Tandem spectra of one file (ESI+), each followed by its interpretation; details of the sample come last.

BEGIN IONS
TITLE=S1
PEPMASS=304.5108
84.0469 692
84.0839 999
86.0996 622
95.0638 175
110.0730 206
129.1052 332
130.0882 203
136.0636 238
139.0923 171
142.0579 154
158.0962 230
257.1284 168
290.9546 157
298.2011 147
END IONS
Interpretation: Unassigned. Eluted at 131 s.

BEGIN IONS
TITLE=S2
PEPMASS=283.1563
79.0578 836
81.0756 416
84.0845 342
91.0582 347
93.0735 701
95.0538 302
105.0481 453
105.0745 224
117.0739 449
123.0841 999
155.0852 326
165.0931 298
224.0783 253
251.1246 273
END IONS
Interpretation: Tentative composition C15H23O5+. This scan alone may not settle the call. Some main peaks are unassigned, so the spectrum may be mixed. Eluted at 142 s.

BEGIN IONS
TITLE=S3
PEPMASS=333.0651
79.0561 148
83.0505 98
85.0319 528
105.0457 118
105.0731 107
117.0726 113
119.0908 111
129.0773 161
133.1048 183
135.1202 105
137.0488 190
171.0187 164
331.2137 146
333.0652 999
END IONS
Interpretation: Tentative composition C12H14N4NaO4S+. This ion alone may not settle the call. Eluted at 148 s.

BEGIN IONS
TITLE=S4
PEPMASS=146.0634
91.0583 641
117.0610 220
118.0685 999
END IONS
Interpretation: Tentative formulas, best first: C6H12NOS+ 0.90. If C6H12NOS+: main product ions: 118.0685 C5H12NS+, 91.0583 C4H11S+. Neutral losses: CO to 118.0685. Eluted at 145 s.

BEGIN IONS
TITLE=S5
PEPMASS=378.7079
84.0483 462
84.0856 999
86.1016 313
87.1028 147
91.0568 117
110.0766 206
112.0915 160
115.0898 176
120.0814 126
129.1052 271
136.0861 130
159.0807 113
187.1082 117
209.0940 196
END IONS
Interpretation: Not annotated. Eluted at 133 s.

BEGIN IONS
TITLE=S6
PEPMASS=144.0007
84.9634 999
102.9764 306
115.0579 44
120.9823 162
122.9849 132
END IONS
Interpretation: Likely inorganic or metal-containing ion. Eluted at 107 s.

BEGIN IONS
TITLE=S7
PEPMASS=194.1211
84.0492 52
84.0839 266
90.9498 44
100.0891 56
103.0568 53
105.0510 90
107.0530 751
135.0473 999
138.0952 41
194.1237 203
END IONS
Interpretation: Tentative formulas, best first: C8H20NO2S+ 0.43. Neutral losses: C3H9N to 135.0473. Eluted at 132 s.

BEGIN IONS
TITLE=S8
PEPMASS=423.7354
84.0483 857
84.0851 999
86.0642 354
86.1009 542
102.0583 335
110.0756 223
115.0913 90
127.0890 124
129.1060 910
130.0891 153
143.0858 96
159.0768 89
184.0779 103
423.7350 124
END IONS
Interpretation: No annotation. Eluted at 134 s.

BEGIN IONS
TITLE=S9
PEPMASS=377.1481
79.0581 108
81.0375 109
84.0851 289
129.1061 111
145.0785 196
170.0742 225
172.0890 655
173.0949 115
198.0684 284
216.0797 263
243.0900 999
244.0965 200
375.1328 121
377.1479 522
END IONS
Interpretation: Tentatively Riboflavin, Cc1cc2nc3c(=O)[nH]c(=O)nc-3n(CC(O)C(O)C(O)CO)c2cc1C (C17H20N4O6, [M+H]+). Likely class: Pteridines and derivatives. Eluted at 137 s.
Candidates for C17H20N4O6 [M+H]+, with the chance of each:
Riboflavin, Cc1cc2nc3c(=O)[nH]c(=O)nc-3n(CC(O)C(O)C(O)CO)c2cc1C, p=0.56
Cc1ccc2c(nc3c(=O)[nH]c(=O)nc-3n2CC(O)C(O)C(O)CO)c1C, p=0.21
Cc1cc2nc3[nH]c(=O)n(CC(O)C(O)C(O)CO)c(=O)c3nc2cc1C, p=0.05
Cc1ccc2nc3c(=O)[nH]c(=O)nc-3n(CC(O)C(O)C(O)CO)c2c1C, p=0.04
something else, p=0.14
Fragment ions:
377.1479 C17H21N4O6+ (precursor)
244.0965 C14H14NO3+
243.0900 C14H13NO3+•
216.0797 C16H10N+
198.0684 C13H10O2+•
172.0890 C12H12O+•

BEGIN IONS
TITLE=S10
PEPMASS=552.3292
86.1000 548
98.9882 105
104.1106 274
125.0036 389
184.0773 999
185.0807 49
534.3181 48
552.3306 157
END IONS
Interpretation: Tentative composition C26H51NO9P+. This scan alone may not settle the call. Eluted at 150 s.

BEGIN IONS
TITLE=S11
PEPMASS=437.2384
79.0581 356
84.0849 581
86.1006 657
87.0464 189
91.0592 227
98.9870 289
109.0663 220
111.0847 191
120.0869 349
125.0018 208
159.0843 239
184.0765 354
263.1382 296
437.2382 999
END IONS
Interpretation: No annotation. Eluted at 139 s.

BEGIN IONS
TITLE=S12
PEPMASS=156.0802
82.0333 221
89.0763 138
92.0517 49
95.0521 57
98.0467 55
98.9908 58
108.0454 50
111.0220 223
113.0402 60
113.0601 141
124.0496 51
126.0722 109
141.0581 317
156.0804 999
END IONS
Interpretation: Tentative composition C11H10N+. May be an in-source fragment. Eluted at 148 s.

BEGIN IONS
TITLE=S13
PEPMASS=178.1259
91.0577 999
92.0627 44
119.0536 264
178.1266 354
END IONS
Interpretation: Tentative formulas, best first: C8H20NOS+ 0.51. If right, neutral C8H19NOS, [M+H]+. If C8H20NOS+: assigned ions: 119.0536 C5H11OS+, 91.0577 C4H11S+. Eluted at 132 s.

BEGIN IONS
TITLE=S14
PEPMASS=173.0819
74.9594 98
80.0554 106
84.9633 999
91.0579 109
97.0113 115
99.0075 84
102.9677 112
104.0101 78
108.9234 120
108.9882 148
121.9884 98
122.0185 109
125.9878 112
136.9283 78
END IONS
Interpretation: Tentative composition C8H13O4+. This scan alone may not settle the call. Some main peaks are unassigned, so the spectrum may be mixed. Eluted at 117 s.

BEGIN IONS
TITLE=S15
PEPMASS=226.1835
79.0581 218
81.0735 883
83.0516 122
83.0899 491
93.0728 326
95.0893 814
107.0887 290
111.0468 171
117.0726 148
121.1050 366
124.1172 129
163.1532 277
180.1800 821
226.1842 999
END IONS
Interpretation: No annotation. Eluted at 151 s.

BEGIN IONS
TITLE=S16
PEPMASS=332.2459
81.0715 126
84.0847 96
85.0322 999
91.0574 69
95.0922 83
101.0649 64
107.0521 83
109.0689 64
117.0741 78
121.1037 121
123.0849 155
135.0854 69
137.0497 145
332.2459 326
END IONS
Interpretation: Tentative composition C17H34NO5+. This scan alone may not settle the call. Some main peaks are unassigned, so the spectrum may be mixed. Eluted at 146 s.

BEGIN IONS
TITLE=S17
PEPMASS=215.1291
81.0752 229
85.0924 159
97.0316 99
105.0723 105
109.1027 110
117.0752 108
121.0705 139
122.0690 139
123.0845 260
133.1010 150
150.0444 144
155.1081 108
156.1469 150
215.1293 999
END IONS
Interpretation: Neutral losses: C2H4O2 to 155.1081. Eluted at 139 s.

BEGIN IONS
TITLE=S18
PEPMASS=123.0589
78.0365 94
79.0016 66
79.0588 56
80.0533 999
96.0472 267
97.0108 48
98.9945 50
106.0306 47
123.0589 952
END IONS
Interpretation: Neutral losses: HCN to 96.0472, HNCO to 80.0533. Eluted at 118 s.

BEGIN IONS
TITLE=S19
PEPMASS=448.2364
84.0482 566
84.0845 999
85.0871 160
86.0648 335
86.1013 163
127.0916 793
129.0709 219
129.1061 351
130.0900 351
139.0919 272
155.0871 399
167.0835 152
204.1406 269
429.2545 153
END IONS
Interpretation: No annotation. Eluted at 132 s.

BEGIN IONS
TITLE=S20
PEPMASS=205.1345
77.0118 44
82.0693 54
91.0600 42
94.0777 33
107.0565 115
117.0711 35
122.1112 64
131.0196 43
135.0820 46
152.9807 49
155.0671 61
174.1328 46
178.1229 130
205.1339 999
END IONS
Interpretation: Tentative composition C12H17N2O+. This scan alone may not settle the call. Eluted at 150 s.

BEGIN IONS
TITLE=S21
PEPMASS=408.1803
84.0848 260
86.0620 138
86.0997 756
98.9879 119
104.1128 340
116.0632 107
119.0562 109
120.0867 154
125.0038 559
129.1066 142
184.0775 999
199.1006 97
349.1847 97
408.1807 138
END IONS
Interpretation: Tentative composition C22H27NNaO5+. This scan alone may not settle the call. Some main peaks are unassigned, so the spectrum may be mixed. Eluted at 138 s.

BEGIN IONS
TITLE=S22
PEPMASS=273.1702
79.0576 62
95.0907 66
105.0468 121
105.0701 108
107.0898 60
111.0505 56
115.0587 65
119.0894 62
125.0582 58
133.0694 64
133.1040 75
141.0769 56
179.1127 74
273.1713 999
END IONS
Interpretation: No annotation. Eluted at 142 s.

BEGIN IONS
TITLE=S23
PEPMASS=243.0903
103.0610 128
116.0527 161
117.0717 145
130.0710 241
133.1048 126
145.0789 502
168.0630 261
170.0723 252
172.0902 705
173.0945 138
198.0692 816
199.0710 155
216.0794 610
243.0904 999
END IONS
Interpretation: Tentative composition C17H11N2+. May be an in-source fragment. Some main peaks are unassigned, so the spectrum may be mixed. Eluted at 144 s.

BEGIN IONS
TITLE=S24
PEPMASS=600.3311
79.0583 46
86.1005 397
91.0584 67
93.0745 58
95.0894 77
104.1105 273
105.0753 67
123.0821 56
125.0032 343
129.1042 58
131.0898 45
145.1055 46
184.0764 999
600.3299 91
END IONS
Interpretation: The ion is C30H51NO9P+. Likely class: Glycerophospholipids. This scan alone may not settle the call. Eluted at 154 s.

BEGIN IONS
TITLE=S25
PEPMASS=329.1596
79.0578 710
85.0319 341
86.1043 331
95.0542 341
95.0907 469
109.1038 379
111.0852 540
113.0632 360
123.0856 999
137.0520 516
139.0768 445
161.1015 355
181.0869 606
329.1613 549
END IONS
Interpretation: Tentative composition C16H25O7+. This scan alone may not settle the call. Some main peaks are unassigned, so the spectrum may be mixed. Eluted at 144 s.

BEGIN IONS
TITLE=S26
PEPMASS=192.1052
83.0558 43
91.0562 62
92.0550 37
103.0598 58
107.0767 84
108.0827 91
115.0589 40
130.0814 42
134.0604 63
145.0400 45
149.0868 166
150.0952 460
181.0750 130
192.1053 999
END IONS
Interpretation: Neutral losses: C2H2O to 150.0952. Eluted at 142 s.

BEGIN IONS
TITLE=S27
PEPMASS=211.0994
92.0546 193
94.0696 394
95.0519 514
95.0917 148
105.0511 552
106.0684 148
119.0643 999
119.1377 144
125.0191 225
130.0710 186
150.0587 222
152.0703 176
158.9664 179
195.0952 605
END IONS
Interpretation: No annotation. Eluted at 140 s.

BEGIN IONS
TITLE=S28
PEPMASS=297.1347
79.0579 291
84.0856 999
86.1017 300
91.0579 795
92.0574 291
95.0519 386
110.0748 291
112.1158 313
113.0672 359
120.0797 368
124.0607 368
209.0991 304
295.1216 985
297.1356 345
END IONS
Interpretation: No confident match or formula. Eluted at 139 s.

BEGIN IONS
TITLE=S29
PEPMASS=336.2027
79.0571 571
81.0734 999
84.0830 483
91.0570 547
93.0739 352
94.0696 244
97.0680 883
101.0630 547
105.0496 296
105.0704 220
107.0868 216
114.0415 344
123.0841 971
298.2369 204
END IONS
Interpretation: Tentative composition C15H30NO7+. This spectrum alone may not be enough to confirm it. Some main peaks are unassigned, so the spectrum may be mixed. Eluted at 143 s.

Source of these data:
Species: Mus musculus
Instrument: maXis
Sample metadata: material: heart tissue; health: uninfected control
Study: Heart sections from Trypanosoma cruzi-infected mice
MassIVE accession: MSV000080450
